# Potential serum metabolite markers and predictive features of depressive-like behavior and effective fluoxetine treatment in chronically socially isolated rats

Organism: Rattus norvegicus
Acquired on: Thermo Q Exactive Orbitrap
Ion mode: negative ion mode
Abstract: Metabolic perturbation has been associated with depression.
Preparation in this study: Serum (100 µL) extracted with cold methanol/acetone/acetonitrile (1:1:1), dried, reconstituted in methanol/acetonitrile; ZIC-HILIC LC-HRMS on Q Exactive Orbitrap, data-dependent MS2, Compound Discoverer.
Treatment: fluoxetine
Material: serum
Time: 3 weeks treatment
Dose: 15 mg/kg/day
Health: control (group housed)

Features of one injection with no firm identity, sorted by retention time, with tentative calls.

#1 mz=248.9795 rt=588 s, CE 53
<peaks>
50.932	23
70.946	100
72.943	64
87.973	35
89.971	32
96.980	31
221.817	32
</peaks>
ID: Reads as inorganic or metal-containing ion.

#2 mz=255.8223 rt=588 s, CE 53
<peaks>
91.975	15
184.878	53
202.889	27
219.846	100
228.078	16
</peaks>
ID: Reads as inorganic or metal-containing ion.

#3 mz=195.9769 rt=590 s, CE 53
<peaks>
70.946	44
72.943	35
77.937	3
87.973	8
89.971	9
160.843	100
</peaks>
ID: Reads as inorganic or metal-containing ion. The spectrum may be mixed.

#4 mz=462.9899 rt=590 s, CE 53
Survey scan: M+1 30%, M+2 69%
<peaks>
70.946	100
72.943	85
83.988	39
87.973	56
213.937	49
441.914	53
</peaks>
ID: Reads as inorganic or metal-containing ion.

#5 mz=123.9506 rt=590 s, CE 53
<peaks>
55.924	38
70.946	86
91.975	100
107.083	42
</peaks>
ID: Reads as inorganic or metal-containing ion.

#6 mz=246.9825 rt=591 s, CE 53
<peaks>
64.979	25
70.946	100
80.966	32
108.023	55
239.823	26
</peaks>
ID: Reads as inorganic or metal-containing ion.

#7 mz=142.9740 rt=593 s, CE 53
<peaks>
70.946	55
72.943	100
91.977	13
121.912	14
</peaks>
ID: Reads as inorganic or metal-containing ion. A better scan would help confirm this.

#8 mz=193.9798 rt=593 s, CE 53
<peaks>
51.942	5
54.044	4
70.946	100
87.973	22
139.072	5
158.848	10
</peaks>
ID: Reads as inorganic or metal-containing ion.
